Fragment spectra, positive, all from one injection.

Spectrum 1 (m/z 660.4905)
{"ions": [[81.070, 0.03], [83.086, 0.04, "C6H11+"], [85.102, 0.20, "C6H13+"], [87.045, 0.12, "C4H7O2+"], [89.060, 1.00, "C4H9O2+"], [90.064, 0.05], [93.070, 0.03], [95.086, 0.05, "C7H11+"], [107.086, 0.05, "C8H11+"], [109.101, 0.04], [117.091, 0.09, "C6H13O2+"], [121.065, 0.03], [131.070, 0.03], [133.086, 0.56, "C6H13O3+"], [134.089, 0.04], [141.164, 0.03], [177.112, 0.19, "C8H17O4+"], [185.190, 0.04], [221.138, 0.04], [229.216, 0.08, "C14H29O2+"], [273.242, 0.04, "C16H33O3+"], [643.469, 0.04]]}
Annotation: [M+NH4]+ of C32H66O12; a weak lead is CCCCCCCCCCOCCOCCOCCOCCOCCOCCOCCOCCOCCOCCOCCO or something close to it. Likely class: Organooxygen compounds. Confidence 0.57. Elutes at 313 s.
Ranked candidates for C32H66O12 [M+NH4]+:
- 0.57 CCCCCCCCCCOCCOCCOCCOCCOCCOCCOCCOCCOCCOCCOCCO
- 0.43 none of these

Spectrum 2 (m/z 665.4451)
{"ions": [[81.070, 0.02, "C6H9+"], [85.102, 0.03, "C6H13+"], [87.045, 0.03], [89.060, 0.18, "C4H9O2+"], [93.070, 0.02, "C7H9+"], [95.050, 0.01, "C6H7O+"], [95.086, 0.02, "C7H11+"], [107.086, 0.03, "C8H11+"], [109.101, 0.02, "C8H13+"], [119.087, 0.02], [121.065, 0.02, "C8H9O+"], [121.101, 0.02, "C9H13+"], [125.098, 0.02], [133.086, 0.10, "C6H13O3+"], [133.103, 0.02], [149.096, 0.02, "C10H13O+"], [165.091, 0.01, "C10H13O2+"], [177.112, 0.04, "C8H17O4+"], [355.152, 0.02], [569.425, 0.02, "C29H61O10+ (loss of C3H5NaO2)"], [586.453, 0.02], [665.445, 1.00, "precursor"]]}
Annotation: [M+Na]+ of C32H66O12; a weak lead is CCCCCCCCCCOCCOCCOCCOCCOCCOCCOCCOCCOCCOCCOCCO or something close to it. Likely class: Organooxygen compounds. Another ion of the same compound would help confirm this. Confidence 0.56. Elutes at 313 s.

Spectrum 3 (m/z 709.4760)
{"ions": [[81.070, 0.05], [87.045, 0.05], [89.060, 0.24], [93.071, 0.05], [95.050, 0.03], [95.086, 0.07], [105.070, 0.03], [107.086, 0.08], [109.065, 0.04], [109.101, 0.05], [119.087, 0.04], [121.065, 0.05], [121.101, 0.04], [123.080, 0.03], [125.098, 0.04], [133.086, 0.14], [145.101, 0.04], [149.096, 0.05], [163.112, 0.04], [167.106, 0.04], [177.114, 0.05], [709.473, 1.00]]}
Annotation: Small ions: 145.101 C11H13+, 121.101 C9H13+, 121.065 C8H9O+, 109.101 C8H13+, 109.065 C7H9O+, 107.086 C8H11+, 105.070 C8H9+, 95.086 C7H11+, 95.050 C6H7O+, 89.060 C4H9O2+, 81.070 C6H9+. Commonly read as 89.060 (polyethylene glycol unit), though other structures fit. Elutes at 313 s.

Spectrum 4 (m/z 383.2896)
{"ions": [[81.070, 0.08, "C6H9+"], [83.061, 0.18, "C4H7N2+"], [83.086, 0.05, "C6H11+"], [84.045, 0.31, "C4H6NO+"], [93.070, 0.04], [95.086, 0.06, "C7H11+"], [101.071, 0.11, "C4H9N2O+"], [107.086, 0.07, "C8H11+"], [109.101, 0.05, "C8H13+"], [111.081, 0.07, "C7H11O+"], [121.101, 0.13, "C9H13+"], [123.117, 0.04], [129.066, 0.47, "C5H9N2O2+"], [130.050, 1.00, "C5H8NO3+"], [131.053, 0.06], [135.117, 0.09, "C10H15+"], [147.076, 0.42, "C5H11N2O3+"], [158.081, 0.08, "C7H12NO3+"], [219.210, 0.06, "C16H27+ (loss of C5H12N2O4)"], [237.221, 0.07, "C16H29O+ (loss of C5H10N2O3)"], [254.247, 0.04, "C16H32NO+ (loss of C5H7NO3)"], [383.291, 0.06, "precursor"]]}
Annotation: A weak lead: FA 16:1 amide of glutamine, C21H38N2O4, [M+H]+. Confidence 0.57. Elutes at 314 s.

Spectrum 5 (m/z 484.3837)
{"ions": [[83.086, 0.03], [85.102, 0.25, "C6H13+"], [86.105, 0.02], [87.045, 0.05, "C4H7O2+"], [89.060, 1.00, "C4H9O2+"], [90.063, 0.05], [99.117, 0.02], [117.091, 0.05, "C6H13O2+"], [121.065, 0.04], [133.086, 0.56, "C6H13O3+"], [134.089, 0.04], [141.164, 0.04], [177.112, 0.19, "C8H17O4+"], [185.190, 0.04, "C12H25O+"], [221.138, 0.03], [229.216, 0.09, "C14H29O2+"], [236.149, 0.07, "C10H22NO5+"], [273.242, 0.05], [283.174, 0.02], [327.201, 0.09, "C14H31O8+ (loss of C10H23N)"], [467.358, 0.14, "C24H51O8+ (loss of NH3)"], [468.363, 0.07]]}
Annotation: [M+NH4]+ of C24H50O8; a weak lead is CCCCCCCCCCOCCOCCOCCOCCOCCOCCOCCO or something close to it. Likely class: Organooxygen compounds. Confidence 0.65. Elutes at 314 s.
Ranked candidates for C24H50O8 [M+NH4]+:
- 0.65 CCCCCCCCCCOCCOCCOCCOCCOCCOCCOCCO
- 0.35 none of these

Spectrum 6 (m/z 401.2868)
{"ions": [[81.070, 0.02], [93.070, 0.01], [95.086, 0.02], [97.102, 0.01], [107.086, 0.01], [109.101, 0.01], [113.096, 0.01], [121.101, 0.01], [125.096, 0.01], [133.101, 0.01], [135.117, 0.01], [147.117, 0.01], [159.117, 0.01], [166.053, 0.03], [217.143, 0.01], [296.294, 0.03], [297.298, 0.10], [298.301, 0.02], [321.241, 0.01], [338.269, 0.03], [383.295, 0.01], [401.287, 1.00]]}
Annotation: Small ions: 159.117 C12H15+, 147.117 C11H15+, 135.117 C10H15+, 133.101 C10H13+, 121.101 C9H13+, 109.101 C8H13+, 107.086 C8H11+, 97.102 C7H13+, 95.086 C7H11+, 93.070 C7H9+, 81.070 C6H9+. Elutes at 315 s.

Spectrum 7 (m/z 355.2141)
{"ions": [[85.102, 0.07, "C6H13+"], [89.060, 0.38, "C4H9O2+"], [107.071, 1.00, "C4H11O3+"], [108.074, 0.05], [275.258, 0.02]]}
Annotation: [M+H]+ of C16H34O6S; probably 2-(2-dodecoxyethoxy)ethyl hydrogen sulfate, CCCCCCCCCCCCOCCOCCOS(=O)(=O)O or a near isomer. Confidence 0.74. Elutes at 316 s.
Ranked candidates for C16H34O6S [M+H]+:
- 0.74 2-(2-dodecoxyethoxy)ethyl hydrogen sulfate, CCCCCCCCCCCCOCCOCCOS(=O)(=O)O
- 0.26 none of these

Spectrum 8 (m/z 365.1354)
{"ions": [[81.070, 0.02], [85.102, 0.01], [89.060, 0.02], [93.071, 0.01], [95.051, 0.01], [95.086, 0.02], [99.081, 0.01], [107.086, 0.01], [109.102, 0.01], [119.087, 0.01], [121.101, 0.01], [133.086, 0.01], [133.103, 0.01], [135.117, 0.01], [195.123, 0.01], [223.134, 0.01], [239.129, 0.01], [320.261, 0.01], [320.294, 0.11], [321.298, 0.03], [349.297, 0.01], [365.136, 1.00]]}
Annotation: Small ions: 135.117 C10H15+, 121.101 C9H13+, 109.102 C8H13+, 107.086 C8H11+, 99.081 C6H11O+, 95.086 C7H11+, 89.060 C4H9O2+, 85.102 C6H13+, 81.070 C6H9+. Commonly read as 89.060 (polyethylene glycol unit), though other structures fit. Elutes at 317 s.

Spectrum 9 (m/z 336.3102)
{"ions": [[85.102, 0.16, "C6H13+"], [89.060, 1.00], [90.063, 0.05], [97.102, 0.03], [99.117, 0.02], [107.071, 0.06, "C4H11O3+"], [133.086, 0.28], [134.089, 0.03], [151.096, 0.66, "C6H15O4+ (loss of C12H27N)"], [152.100, 0.05], [319.284, 0.23, "C18H39O4+ (loss of NH3)"], [320.287, 0.06]]}
Annotation: [M+NH4]+ of C18H38O4; probably Triethylene Glycol Monododecyl Ether, CCCCCCCCCCCCOCCOCCOCCO or a near isomer. Likely class: Organooxygen compounds. Confidence 0.72. Elutes at 318 s.
Ranked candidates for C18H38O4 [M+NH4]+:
- 0.72 Triethylene Glycol Monododecyl Ether, CCCCCCCCCCCCOCCOCCOCCO
- 0.06 2-[2-[2-(10-methylundecoxy)ethoxy]ethoxy]ethanol, CC(C)CCCCCCCCCOCCOCCOCCO
- 0.05 2-[2-[2-(3-methylundecoxy)ethoxy]ethoxy]ethanol, CCCCCCCCC(C)CCOCCOCCOCCO
- 0.04 2-[2-[2-(9-methylundecoxy)ethoxy]ethoxy]ethanol, CCC(C)CCCCCCCCOCCOCCOCCO
- 0.03 2-[2-[2-(5-methylundecoxy)ethoxy]ethoxy]ethanol, CCCCCCC(C)CCCCOCCOCCOCCO
- 0.10 none of these

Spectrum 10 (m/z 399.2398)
{"ions": [[83.086, 0.03], [85.029, 0.03], [85.102, 0.16, "C6H13+"], [89.060, 1.00, "C4H9O2+"], [90.063, 0.06], [97.102, 0.03], [99.117, 0.02], [107.071, 0.06, "C4H11O3+"], [133.086, 0.28, "C6H13O3+"], [134.089, 0.02], [151.096, 0.71, "C6H15O4+"], [152.100, 0.06], [199.073, 0.05], [257.247, 0.02], [296.294, 0.26], [297.298, 0.07], [299.161, 0.02], [319.284, 0.18, "C18H39O4+ (loss of SO3)"], [320.287, 0.05]]}
Annotation: [M+H]+ of C18H38O7S; a weak lead is 2-[2-(2-dodecoxyethoxy)ethoxy]ethyl hydrogen sulfate, CCCCCCCCCCCCOCCOCCOCCOS(=O)(=O)O or something close to it. Confidence 0.63. Elutes at 319 s.
Ranked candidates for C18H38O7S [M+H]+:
- 0.63 2-[2-(2-dodecoxyethoxy)ethoxy]ethyl hydrogen sulfate, CCCCCCCCCCCCOCCOCCOCCOS(=O)(=O)O
- 0.37 none of these

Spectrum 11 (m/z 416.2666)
{"ions": [[85.102, 0.15, "C6H13+"], [89.060, 1.00, "C4H9O2+"], [90.063, 0.05], [97.102, 0.02], [99.117, 0.03], [107.071, 0.06, "C4H11O3+"], [111.117, 0.02], [133.086, 0.35, "C6H13O3+"], [134.089, 0.03], [151.096, 0.95, "C6H15O4+"], [152.100, 0.08], [257.247, 0.04, "C16H33O2+ (loss of C2H9NO5S)"], [319.284, 0.91, "C18H39O4+ (loss of H3NO3S)"], [320.287, 0.23], [321.289, 0.03]]}
Annotation: [M+NH4]+ of C18H38O7S; probably 2-[2-(2-dodecoxyethoxy)ethoxy]ethyl hydrogen sulfate, CCCCCCCCCCCCOCCOCCOCCOS(=O)(=O)O or a near isomer. Likely class: Organic sulfuric acids and derivatives. Confidence 0.70. Elutes at 319 s.
Ranked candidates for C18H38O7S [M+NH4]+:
- 0.70 2-[2-(2-dodecoxyethoxy)ethoxy]ethyl hydrogen sulfate, CCCCCCCCCCCCOCCOCCOCCOS(=O)(=O)O
- 0.30 none of these

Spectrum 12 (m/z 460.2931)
{"ions": [[85.102, 0.13, "C6H13+"], [89.060, 0.87, "C4H9O2+"], [90.063, 0.04], [97.102, 0.03], [99.117, 0.02], [107.071, 0.06, "C4H11O3+"], [133.086, 0.40, "C6H13O3+"], [134.089, 0.03], [151.096, 0.05, "C6H15O4+"], [177.112, 0.10, "C8H17O4+"], [195.123, 0.40, "C8H19O5+"], [196.126, 0.04], [257.247, 0.05, "C16H33O2+"], [363.310, 1.00, "C20H43O5+ (loss of H3NO3S)"], [364.313, 0.27], [365.316, 0.02]]}
Annotation: [M+NH4]+ of C20H42O8S; probably CCCCCCCCCCCCOCCOCCOCCOCCOS(=O)(=O)O or a near isomer. Likely class: Organic sulfuric acids and derivatives. Confidence 0.75. Elutes at 320 s.
Ranked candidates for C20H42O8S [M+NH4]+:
- 0.75 CCCCCCCCCCCCOCCOCCOCCOCCOS(=O)(=O)O
- 0.25 none of these

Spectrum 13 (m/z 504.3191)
{"ions": [[85.102, 0.17, "C6H13+"], [89.060, 1.00, "C4H9O2+"], [90.063, 0.05], [97.102, 0.04], [99.117, 0.03], [111.117, 0.03], [117.091, 0.03], [133.086, 0.62, "C6H13O3+"], [134.089, 0.05], [151.096, 0.04], [169.195, 0.02], [177.112, 0.13, "C8H17O4+"], [195.122, 0.03], [239.149, 0.24, "C10H23O6+"], [240.152, 0.03], [257.247, 0.08, "C16H33O2+"], [301.273, 0.04], [407.336, 0.89, "C22H47O6+ (loss of H3NO3S)"], [408.340, 0.27], [409.343, 0.03], [424.363, 0.03]]}
Annotation: [M+NH4]+ of C22H46O9S; probably C12-alkyl-5-ethoxy-sulfate, CCCCCCCCCCCCOCCOCCOCCOCCOCCOS(=O)(=O)O or a near isomer. Confidence 0.74. Elutes at 321 s.
Ranked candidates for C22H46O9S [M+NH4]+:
- 0.74 C12-alkyl-5-ethoxy-sulfate, CCCCCCCCCCCCOCCOCCOCCOCCOCCOS(=O)(=O)O
- 0.26 none of these

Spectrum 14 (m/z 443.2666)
{"ions": [[85.102, 0.16, "C6H13+"], [89.060, 1.00, "C4H9O2+"], [90.064, 0.05], [97.102, 0.04], [99.117, 0.02], [107.071, 0.06, "C4H11O3+"], [133.086, 0.42, "C6H13O3+"], [134.089, 0.03], [151.096, 0.06, "C6H15O4+"], [177.112, 0.11, "C8H17O4+"], [195.123, 0.35, "C8H19O5+"], [196.126, 0.04], [257.247, 0.04], [363.310, 0.37, "C20H43O5+ (loss of SO3)"], [364.313, 0.10]]}
Annotation: [M+H]+ of C20H42O8S; probably CCCCCCCCCCCCOCCOCCOCCOCCOS(=O)(=O)O or a near isomer. Confidence 0.73. Elutes at 321 s.
Ranked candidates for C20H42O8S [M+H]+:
- 0.73 CCCCCCCCCCCCOCCOCCOCCOCCOS(=O)(=O)O
- 0.27 none of these

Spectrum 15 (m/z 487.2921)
{"ions": [[85.102, 0.17, "C6H13+"], [89.060, 1.00, "C4H9O2+"], [90.063, 0.05], [97.102, 0.04], [99.117, 0.02], [111.117, 0.02], [117.091, 0.02], [133.086, 0.55, "C6H13O3+"], [134.089, 0.04], [151.096, 0.04, "C6H15O4+"], [177.112, 0.12, "C8H17O4+"], [195.123, 0.03], [239.149, 0.21, "C10H23O6+"], [240.152, 0.02], [257.247, 0.05, "C16H33O2+"], [301.273, 0.02], [363.310, 0.03], [407.336, 0.23, "C22H47O6+ (loss of SO3)"], [408.337, 0.07]]}
Annotation: [M+H]+ of C22H46O9S; a weak lead is C12-alkyl-5-ethoxy-sulfate, CCCCCCCCCCCCOCCOCCOCCOCCOCCOS(=O)(=O)O or something close to it. Likely class: Organic sulfuric acids and derivatives. Confidence 0.62. Elutes at 321 s.
Ranked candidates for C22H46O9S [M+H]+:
- 0.62 C12-alkyl-5-ethoxy-sulfate, CCCCCCCCCCCCOCCOCCOCCOCCOCCOS(=O)(=O)O
- 0.38 none of these

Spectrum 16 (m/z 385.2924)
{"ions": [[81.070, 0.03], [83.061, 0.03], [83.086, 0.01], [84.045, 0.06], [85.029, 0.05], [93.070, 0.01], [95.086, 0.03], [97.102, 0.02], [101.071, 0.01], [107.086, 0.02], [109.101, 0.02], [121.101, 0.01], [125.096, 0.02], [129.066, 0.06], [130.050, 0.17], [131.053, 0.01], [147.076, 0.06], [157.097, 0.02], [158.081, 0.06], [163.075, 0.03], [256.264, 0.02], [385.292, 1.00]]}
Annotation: Composition C20H42NaO5+; not identified further. Another ion of the same compound would help confirm this. Elutes at 322 s.

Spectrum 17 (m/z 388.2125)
{"ions": [[81.071, 0.34, "C6H9+"], [83.087, 0.23], [93.071, 0.21], [95.086, 0.43, "C7H11+"], [97.102, 0.31, "C7H13+"], [105.034, 0.25, "C7H5O+"], [107.087, 0.27], [109.101, 0.39, "C8H13+"], [119.087, 0.19], [121.103, 0.19], [123.117, 0.15, "C9H15+"], [125.096, 0.34, "C8H13O+"], [133.103, 0.20], [137.096, 0.16, "C9H13O+"], [145.103, 0.15], [147.117, 0.14, "C11H15+"], [163.075, 1.00, "C10H11O2+"], [167.055, 0.26], [217.143, 0.79, "C11H21O4+ (loss of C11H9NO)"], [223.064, 0.45], [225.043, 0.57], [299.061, 0.37]]}
Annotation: C22H30NO5+; most likely C22H26O5 as [M+NH4]+. No structure assigned. Confidence 0.82. Elutes at 322 s.

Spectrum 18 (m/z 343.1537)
{"ions": [[105.034, 0.72, "C7H5O+"], [106.037, 0.06], [163.075, 1.00, "C10H11O2+ (loss of C10H12O3)"], [164.079, 0.13], [240.232, 0.03]]}
Annotation: [M+H]+ of C20H22O5; best candidate, uncertain: Di(propylene glycol) dibenzoate, CC(COCC(C)OC(=O)c1ccccc1)OC(=O)c1ccccc1. Likely class: Benzene and substituted derivatives. Confidence 0.61. Elutes at 323 s.
Ranked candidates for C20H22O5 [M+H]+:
- 0.61 Di(propylene glycol) dibenzoate, CC(COCC(C)OC(=O)c1ccccc1)OC(=O)c1ccccc1
- 0.11 2-(2-benzoyloxypropoxy)propyl benzoate, CC(COC(=O)c1ccccc1)OCC(C)OC(=O)c1ccccc1
- 0.10 3-(3-benzoyloxypropoxy)propyl benzoate, O=C(OCCCOCCCOC(=O)c1ccccc1)c1ccccc1
- 0.09 2-(1-benzoyloxypropan-2-yloxy)propyl benzoate, CC(COC(=O)c1ccccc1)OC(C)COC(=O)c1ccccc1
- 0.09 none of these

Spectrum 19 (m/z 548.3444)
{"ions": [[85.102, 0.17, "C6H13+"], [87.045, 0.03], [89.060, 1.00, "C4H9O2+"], [90.063, 0.05], [97.102, 0.04], [99.117, 0.03], [107.071, 0.02], [111.117, 0.03], [117.091, 0.03], [133.086, 0.55, "C6H13O3+"], [134.089, 0.04], [177.112, 0.18, "C8H17O4+"], [221.138, 0.02], [239.148, 0.02], [257.247, 0.09, "C16H33O2+"], [283.175, 0.15, "C12H27O7+"], [301.273, 0.04, "C18H37O3+"], [451.362, 0.54, "C24H51O7+ (loss of H3NO3S)"], [452.366, 0.18], [453.368, 0.02], [468.389, 0.07], [469.392, 0.03]]}
Annotation: [M+NH4]+ of C24H50O10S; a weak lead is CCCCCCCCCCCCOCCOCCOCCOCCOCCOCCOS(=O)(=O)O or something close to it. Likely class: Organic sulfuric acids and derivatives. Confidence 0.70. Elutes at 323 s.
Ranked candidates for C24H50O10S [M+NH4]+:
- 0.70 CCCCCCCCCCCCOCCOCCOCCOCCOCCOCCOS(=O)(=O)O
- 0.30 none of these

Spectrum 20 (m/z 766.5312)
{"ions": [[85.102, 0.19, "C6H13+"], [87.045, 0.27, "C4H7O2+"], [89.060, 1.00, "C4H9O2+"], [121.065, 0.13, "C8H9O+"], [131.070, 0.10, "C6H11O3+"], [133.086, 0.69, "C6H13O3+"], [134.089, 0.05], [135.080, 0.04], [147.080, 0.10, "C10H11O+"], [149.096, 0.06, "C10H13O+"], [163.112, 0.04, "C11H15O+"], [165.091, 0.06, "C10H13O2+"], [175.097, 0.08, "C8H15O4+"], [177.112, 0.20, "C8H17O4+"], [209.117, 0.04], [247.205, 0.21, "C17H27O+"], [248.209, 0.04], [291.231, 0.27, "C19H31O2+"], [292.235, 0.06], [335.258, 0.05, "C21H35O3+"], [749.505, 0.04, "C39H73O13+ (loss of NH3)"], [766.532, 0.07, "precursor"]]}
Annotation: [M+NH4]+ of C39H72O13; a weak lead is CCCCCCCCCc1ccc(OCCOCCOCCOCCOCCOCCOCCOCCOCCOCCOCCOCCO)cc1 or something close to it. Confidence 0.52. Elutes at 323 s.
Ranked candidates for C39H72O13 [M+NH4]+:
- 0.33 CCCCCCCCCc1ccc(OCCOCCOCCOCCOCCOCCOCCOCCOCCOCCOCCOCCO)cc1
- 0.04 CCCCCCC(C)(C)c1ccc(OCCOCCOCCOCCOCCOCCOCCOCCOCCOCCOCCOCCO)cc1
- 0.63 none of these

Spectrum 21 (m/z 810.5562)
{"ions": [[85.102, 0.19, "C6H13+"], [87.045, 0.31, "C4H7O2+"], [89.060, 1.00, "C4H9O2+"], [90.063, 0.05], [121.065, 0.12, "C8H9O+"], [131.070, 0.12, "C6H11O3+"], [133.086, 0.67, "C6H13O3+"], [134.089, 0.04], [135.081, 0.05, "C9H11O+"], [147.080, 0.09, "C10H11O+"], [149.096, 0.07, "C10H13O+"], [163.112, 0.04, "C11H15O+"], [165.091, 0.07, "C10H13O2+"], [175.097, 0.08, "C8H15O4+"], [177.112, 0.19, "C8H17O4+"], [247.205, 0.20, "C17H27O+"], [248.209, 0.04], [291.231, 0.24, "C19H31O2+"], [292.235, 0.05], [335.258, 0.04, "C21H35O3+"], [793.529, 0.04], [810.555, 0.06, "precursor"]]}
Annotation: [M+NH4]+ of C41H76O14; a weak lead is CCCCCCCCCc1ccc(OCCOCCOCCOCCOCCOCCOCCOCCOCCOCCOCCOCCOCCO)cc1 or something close to it. Likely class: Phenol ethers. Confidence 0.52. Elutes at 323 s.
Ranked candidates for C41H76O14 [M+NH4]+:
- 0.23 CCCCCCCCCc1ccc(OCCOCCOCCOCCOCCOCCOCCOCCOCCOCCOCCOCCOCCO)cc1
- 0.05 CCCCCCC(C)(C)c1ccc(OCCOCCOCCOCCOCCOCCOCCOCCOCCOCCOCCOCCOCCO)cc1
- 0.05 CCC(C)CCC(CC)c1ccc(OCCOCCOCCOCCOCCOCCOCCOCCOCCOCCOCCOCCOCCO)cc1
- 0.03 CCCCCC(C)(CC)c1ccc(OCCOCCOCCOCCOCCOCCOCCOCCOCCOCCOCCOCCOCCO)cc1
- 0.64 none of these

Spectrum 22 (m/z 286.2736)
{"ions": [[76.076, 1.00, "C3H10NO+"], [77.080, 0.04], [85.102, 0.03], [95.086, 0.04], [268.263, 0.21, "C17H34NO+ (loss of H2O)"], [269.246, 0.04, "C17H33O2+ (loss of NH3)"], [269.268, 0.03], [286.274, 0.26, "precursor"]]}
Annotation: [M+H]+ of C17H35NO2; a weak lead is N-(2-hydroxypropyl)tetradecanamide, CCCCCCCCCCCCCC(=O)NCC(C)O or something close to it. Likely class: Fatty Acyls. Confidence 0.63. Elutes at 324 s.
Ranked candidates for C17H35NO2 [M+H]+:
- 0.63 N-(2-hydroxypropyl)tetradecanamide, CCCCCCCCCCCCCC(=O)NCC(C)O
- 0.37 none of these

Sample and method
Sample origin: Homo sapiens
Mass spectrometer: Q Exactive
Material: skin swab
Data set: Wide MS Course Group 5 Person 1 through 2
